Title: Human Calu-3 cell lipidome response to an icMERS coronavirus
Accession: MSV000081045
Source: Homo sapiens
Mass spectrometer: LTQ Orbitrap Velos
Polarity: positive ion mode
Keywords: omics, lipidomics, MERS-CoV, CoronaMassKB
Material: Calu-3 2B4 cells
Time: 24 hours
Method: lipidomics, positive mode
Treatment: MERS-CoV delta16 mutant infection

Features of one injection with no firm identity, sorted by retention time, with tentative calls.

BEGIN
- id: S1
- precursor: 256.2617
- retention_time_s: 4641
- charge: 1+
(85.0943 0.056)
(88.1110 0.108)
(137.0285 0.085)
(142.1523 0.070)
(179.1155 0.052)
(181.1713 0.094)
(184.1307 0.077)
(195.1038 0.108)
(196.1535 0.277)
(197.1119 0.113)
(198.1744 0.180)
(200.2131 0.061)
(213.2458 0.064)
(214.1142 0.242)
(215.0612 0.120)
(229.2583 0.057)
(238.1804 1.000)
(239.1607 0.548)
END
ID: Tentative composition C16H34NO+. Some main peaks are unassigned, so the spectrum may be mixed.

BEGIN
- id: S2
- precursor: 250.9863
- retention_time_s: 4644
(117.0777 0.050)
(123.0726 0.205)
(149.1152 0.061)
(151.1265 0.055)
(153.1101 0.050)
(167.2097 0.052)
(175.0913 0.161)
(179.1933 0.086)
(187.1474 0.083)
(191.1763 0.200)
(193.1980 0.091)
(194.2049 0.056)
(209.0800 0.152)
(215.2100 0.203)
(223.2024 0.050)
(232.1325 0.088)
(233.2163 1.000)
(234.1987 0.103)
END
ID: Likely inorganic or metal-containing ion. A better scan would help confirm this.

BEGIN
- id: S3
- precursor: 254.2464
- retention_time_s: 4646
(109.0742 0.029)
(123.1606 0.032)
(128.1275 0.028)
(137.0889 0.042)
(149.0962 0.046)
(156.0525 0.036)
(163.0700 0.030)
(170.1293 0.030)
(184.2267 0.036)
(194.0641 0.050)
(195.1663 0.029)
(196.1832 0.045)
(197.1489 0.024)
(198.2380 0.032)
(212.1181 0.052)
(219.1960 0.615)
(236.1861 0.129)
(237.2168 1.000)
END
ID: Ion formula C16H32NO+; adduct and structure open. A better scan would help confirm this.

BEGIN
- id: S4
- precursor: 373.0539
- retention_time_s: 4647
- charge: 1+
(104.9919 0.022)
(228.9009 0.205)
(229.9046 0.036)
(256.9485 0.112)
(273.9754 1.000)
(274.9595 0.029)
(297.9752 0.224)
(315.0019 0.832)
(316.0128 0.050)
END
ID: Likely inorganic or metal-containing ion.

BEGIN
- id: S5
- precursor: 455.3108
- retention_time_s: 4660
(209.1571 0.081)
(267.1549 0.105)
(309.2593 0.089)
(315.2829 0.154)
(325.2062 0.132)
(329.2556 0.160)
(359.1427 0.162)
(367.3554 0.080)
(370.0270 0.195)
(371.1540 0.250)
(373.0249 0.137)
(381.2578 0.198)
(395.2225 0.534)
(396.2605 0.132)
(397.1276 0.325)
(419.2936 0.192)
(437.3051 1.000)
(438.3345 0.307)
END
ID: Tentative composition C27H44NaO4+. This ion alone may not settle the call.

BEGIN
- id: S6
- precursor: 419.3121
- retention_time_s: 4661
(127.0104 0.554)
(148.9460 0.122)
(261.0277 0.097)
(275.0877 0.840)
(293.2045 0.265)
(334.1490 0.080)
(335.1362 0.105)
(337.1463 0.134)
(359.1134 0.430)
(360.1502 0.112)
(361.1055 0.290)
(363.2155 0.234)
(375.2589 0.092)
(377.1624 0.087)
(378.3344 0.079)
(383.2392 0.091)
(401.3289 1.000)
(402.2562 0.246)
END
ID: Tentative composition C26H43O4+. A better scan would help confirm this. Some main peaks are unassigned, so the spectrum may be mixed.

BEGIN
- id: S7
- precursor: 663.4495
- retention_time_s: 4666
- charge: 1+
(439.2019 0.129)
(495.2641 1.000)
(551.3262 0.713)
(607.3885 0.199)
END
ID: Fragments: 607.3885 C38H56O4P+, 551.3262 C34H48O4P+, 495.2641 C30H40O4P+. Tentatively Tris(2,4-di-tert-butylphenyl)phosphate, CC(C)(C)c1ccc(OP(=O)(Oc2ccc(C(C)(C)C)cc2C(C)(C)C)Oc2ccc(C(C)(C)C)cc2C(C)(C)C)c(C(C)(C)C)c1 (C42H63O4P, [M+H]+).
Structure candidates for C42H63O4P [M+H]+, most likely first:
  54% Tris(2,4-di-tert-butylphenyl)phosphate, CC(C)(C)c1ccc(OP(=O)(Oc2ccc(C(C)(C)C)cc2C(C)(C)C)Oc2ccc(C(C)(C)C)cc2C(C)(C)C)c(C(C)(C)C)c1
  4% tris(3,5-ditert-butylphenyl) phosphate, CC(C)(C)c1cc(OP(=O)(Oc2cc(C(C)(C)C)cc(C(C)(C)C)c2)Oc2cc(C(C)(C)C)cc(C(C)(C)C)c2)cc(C(C)(C)C)c1
  42% none of these

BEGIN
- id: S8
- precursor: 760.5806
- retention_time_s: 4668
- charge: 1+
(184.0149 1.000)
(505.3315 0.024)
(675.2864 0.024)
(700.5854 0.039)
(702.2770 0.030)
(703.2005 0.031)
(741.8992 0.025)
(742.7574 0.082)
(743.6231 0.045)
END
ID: Tentatively the lipid PC 34:1 (C42H82NO8P, [M+H]+). A better scan would help confirm this.

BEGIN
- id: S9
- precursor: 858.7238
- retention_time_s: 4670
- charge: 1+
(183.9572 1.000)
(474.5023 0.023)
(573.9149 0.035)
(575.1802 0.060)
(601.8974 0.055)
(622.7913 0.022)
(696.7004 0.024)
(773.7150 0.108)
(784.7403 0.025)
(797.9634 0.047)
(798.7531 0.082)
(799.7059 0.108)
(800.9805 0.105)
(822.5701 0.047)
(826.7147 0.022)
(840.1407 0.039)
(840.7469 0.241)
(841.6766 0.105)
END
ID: Tentative composition C50H101NO7P+. This ion alone may not settle the call.

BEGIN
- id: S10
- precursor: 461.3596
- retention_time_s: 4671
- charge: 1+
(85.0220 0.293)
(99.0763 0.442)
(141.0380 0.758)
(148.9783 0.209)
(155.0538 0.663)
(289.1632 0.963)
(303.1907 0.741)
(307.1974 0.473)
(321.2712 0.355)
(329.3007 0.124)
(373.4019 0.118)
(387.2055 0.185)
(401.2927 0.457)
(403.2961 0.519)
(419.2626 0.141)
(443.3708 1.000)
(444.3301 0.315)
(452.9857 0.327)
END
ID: Tentative composition C29H49O4+. A better scan would help confirm this. Some main peaks are unassigned, so the spectrum may be mixed.

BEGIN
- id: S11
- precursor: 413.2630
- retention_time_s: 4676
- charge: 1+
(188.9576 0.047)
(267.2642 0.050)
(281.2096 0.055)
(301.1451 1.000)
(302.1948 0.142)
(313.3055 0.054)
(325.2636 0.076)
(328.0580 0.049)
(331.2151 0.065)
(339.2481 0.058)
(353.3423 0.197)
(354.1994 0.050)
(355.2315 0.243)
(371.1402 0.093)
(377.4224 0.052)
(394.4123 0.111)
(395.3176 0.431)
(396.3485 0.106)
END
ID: Tentative composition C24H38NaO4+.

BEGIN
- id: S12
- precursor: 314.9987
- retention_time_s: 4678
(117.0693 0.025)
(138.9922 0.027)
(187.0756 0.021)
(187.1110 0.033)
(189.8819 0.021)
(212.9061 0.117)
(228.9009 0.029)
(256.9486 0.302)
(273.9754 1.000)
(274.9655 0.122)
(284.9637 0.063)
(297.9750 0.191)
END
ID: Likely inorganic or metal-containing ion.

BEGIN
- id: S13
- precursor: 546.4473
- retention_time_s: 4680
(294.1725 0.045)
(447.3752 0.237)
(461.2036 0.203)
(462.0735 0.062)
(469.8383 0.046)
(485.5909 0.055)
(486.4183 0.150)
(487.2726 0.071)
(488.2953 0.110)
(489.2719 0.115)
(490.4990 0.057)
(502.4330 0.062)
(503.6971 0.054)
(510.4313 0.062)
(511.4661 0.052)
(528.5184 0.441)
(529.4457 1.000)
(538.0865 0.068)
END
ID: Tentative composition C34H60NO4+.

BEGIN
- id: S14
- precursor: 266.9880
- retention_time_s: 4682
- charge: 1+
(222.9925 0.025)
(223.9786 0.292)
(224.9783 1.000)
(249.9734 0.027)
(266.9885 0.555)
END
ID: Likely inorganic or metal-containing ion.

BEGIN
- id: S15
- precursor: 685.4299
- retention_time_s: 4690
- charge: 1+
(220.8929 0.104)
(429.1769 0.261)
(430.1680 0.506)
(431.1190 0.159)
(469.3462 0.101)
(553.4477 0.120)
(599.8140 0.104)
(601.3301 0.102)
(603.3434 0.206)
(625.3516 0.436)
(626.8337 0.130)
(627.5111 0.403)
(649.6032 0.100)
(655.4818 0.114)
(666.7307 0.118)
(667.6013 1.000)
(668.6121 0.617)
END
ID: Ion formula C42H63NaO4P+; adduct and structure open. This ion alone may not settle the call.

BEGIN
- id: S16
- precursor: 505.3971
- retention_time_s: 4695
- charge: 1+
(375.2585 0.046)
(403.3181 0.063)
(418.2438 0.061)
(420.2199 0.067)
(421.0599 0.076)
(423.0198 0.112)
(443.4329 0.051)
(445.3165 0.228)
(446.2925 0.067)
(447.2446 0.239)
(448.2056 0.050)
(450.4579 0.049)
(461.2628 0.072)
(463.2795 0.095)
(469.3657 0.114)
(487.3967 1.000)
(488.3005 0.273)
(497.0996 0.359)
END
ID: Tentative composition C30H53N2O4+. A better scan would help confirm this.

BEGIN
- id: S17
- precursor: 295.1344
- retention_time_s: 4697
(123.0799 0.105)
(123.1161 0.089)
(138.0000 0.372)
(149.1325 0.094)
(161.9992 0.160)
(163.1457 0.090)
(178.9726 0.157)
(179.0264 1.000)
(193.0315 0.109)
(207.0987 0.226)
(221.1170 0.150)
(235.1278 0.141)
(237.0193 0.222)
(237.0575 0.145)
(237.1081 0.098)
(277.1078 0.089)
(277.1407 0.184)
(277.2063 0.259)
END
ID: By mass alone: 149.1325 C11H17+, 123.1161 C9H15+, 123.0799 C8H11O+.

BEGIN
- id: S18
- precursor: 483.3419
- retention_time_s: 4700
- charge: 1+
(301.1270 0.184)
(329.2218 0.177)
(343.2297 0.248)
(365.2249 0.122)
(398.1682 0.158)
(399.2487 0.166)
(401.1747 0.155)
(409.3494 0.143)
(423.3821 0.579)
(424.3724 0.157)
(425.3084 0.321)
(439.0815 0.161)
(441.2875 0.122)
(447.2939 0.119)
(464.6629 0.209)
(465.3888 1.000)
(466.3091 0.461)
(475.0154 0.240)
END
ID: Tentative composition C29H48NaO4+. A better scan would help confirm this.

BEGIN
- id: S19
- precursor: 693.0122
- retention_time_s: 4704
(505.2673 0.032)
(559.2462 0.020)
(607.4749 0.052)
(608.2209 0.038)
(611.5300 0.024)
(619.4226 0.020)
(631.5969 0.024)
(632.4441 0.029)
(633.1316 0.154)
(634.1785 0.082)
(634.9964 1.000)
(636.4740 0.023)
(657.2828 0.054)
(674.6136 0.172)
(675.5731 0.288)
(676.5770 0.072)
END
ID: Likely inorganic or metal-containing ion. A better scan would help confirm this.

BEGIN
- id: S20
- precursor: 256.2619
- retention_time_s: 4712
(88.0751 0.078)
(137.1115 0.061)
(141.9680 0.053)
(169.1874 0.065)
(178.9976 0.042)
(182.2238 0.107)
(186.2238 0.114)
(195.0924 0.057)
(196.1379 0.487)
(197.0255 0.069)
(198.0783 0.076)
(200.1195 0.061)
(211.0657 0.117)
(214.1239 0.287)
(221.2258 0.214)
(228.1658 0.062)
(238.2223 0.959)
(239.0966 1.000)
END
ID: Main product ions: 221.2258 C16H29+, 88.0751 C4H10NO+. Tentative composition C16H34NO+. Some main peaks are unassigned, so the spectrum may be mixed.

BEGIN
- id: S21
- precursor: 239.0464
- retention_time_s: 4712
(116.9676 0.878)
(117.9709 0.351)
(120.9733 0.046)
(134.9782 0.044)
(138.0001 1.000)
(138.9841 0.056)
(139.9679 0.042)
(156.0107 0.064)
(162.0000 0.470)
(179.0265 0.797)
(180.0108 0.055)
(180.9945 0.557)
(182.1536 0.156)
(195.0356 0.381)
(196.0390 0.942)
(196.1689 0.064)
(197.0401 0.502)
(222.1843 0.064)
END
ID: Likely inorganic or metal-containing ion. A better scan would help confirm this.

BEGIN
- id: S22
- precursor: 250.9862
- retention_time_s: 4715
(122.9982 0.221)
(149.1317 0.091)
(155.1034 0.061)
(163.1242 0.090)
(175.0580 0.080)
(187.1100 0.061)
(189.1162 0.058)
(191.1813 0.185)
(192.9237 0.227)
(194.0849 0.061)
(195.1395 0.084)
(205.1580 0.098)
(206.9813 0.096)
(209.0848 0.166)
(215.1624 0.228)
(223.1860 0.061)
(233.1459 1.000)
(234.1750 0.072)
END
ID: Likely inorganic or metal-containing ion. A better scan would help confirm this.

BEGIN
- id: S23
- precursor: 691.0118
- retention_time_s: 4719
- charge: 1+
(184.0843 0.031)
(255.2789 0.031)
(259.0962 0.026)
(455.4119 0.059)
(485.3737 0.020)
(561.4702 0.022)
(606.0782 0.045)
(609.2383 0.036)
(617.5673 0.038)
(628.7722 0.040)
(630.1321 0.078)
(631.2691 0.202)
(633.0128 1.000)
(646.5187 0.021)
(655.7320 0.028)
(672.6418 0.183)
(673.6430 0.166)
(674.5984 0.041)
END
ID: Likely inorganic or metal-containing ion. A better scan would help confirm this.

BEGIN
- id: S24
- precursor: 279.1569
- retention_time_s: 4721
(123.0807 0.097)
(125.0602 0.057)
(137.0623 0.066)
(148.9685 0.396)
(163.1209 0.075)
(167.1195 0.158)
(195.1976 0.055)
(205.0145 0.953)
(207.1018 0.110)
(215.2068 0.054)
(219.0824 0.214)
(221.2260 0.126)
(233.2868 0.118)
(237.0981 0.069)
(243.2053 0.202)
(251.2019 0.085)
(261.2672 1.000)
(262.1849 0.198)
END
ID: Ion formula C16H23O4+; adduct and structure open. A better scan would help confirm this. Some main peaks are unassigned, so the spectrum may be mixed.

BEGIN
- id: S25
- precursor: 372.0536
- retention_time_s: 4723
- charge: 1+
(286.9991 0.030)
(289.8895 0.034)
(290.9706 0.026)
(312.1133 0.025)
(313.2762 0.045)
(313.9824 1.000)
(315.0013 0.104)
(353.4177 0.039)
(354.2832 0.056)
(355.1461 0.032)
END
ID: Likely inorganic or metal-containing ion. A better scan would help confirm this.
